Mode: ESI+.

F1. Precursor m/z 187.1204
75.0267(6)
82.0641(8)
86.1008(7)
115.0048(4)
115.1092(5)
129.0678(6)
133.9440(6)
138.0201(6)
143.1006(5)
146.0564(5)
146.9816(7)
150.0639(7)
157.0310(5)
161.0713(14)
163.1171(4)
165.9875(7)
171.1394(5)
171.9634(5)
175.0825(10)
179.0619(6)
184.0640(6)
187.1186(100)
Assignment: The ion is C10H16N2Na+. This ion alone may not settle the call. Retention 3.2 min.

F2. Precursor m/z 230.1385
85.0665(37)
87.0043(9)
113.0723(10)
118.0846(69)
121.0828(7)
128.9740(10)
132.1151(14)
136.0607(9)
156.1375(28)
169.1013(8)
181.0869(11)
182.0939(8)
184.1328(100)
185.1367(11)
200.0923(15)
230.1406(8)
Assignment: Likely formula C11H19NO4 ([M+H]+, ion C11H20NO4+). Class: Carboxylic acids and derivatives. A better scan would help confirm this. Confidence 0.82. Retention 3.1 min.
Annotated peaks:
  118.0846: C5H12NO2+
  136.0607: C4H10NO4+
  156.1375: C9H18NO+
  184.1328: C10H18NO2+

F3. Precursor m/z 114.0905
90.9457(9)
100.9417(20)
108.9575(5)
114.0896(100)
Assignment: The ion is C6H12NO+. A better scan would help confirm this. Retention 3.0 min.

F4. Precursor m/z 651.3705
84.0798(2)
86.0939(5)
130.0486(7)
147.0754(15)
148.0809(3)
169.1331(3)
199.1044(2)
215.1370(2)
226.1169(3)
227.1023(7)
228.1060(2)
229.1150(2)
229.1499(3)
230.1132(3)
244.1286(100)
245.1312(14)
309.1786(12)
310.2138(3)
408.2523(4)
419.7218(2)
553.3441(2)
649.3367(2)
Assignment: Likely formula C31H50N6O9 ([M+H]+, ion C31H51N6O9+). Confidence 0.90. Retention 3.0 min.
Annotated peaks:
  130.0486: C5H8NO3+
  147.0754: C5H11N2O3+
  244.1286: C10H18N3O4+

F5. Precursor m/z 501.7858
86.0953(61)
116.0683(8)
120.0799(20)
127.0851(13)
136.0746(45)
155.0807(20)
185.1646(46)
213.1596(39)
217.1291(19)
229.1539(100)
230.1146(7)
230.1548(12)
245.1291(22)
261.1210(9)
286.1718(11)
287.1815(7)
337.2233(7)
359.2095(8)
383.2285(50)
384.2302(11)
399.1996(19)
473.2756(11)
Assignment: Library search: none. No formula scored well. Small ions: 86.0953 C5H12N+. Retention 2.9 min.

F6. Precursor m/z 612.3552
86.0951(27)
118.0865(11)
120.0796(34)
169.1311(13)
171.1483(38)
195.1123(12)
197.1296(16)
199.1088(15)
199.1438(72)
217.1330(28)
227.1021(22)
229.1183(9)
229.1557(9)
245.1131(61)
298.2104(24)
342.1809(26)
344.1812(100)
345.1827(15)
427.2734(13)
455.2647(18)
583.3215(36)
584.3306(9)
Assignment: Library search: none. No formula scored well. Small ions: 118.0865 C5H12NO2+, 86.0951 C5H12N+. Retention 2.8 min.

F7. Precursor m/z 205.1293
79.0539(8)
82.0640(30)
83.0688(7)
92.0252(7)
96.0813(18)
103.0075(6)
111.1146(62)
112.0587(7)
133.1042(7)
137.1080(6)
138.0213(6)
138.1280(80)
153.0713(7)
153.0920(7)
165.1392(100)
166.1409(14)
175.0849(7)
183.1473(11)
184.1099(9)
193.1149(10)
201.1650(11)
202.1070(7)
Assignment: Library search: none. No formula scored well. Small ions: 79.0539 C6H7+. Retention 3.3 min.

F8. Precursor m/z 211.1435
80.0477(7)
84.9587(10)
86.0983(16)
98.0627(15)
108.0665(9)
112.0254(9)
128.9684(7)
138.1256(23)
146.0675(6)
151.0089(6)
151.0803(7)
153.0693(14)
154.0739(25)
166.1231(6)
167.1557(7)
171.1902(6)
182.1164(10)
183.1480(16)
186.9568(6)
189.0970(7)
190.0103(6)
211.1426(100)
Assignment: Tentatively Cyclo(proline-leucine), CC(C)CC1NC(=O)C2CCCN2C1=O or a related isomer (C11H18N2O2, [M+H]+). Retention 3.1 min.

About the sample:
Source given for the study: Homo sapiens
MS platform: maXis
Medium: reinforced clostridial medium
Extract: SPE, 100% methanol elution
Setting: aerobic
Material: culture supernatant
Strain: Streptococcus sp. SR1
Method: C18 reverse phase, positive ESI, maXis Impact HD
Title: HMP cultures full set
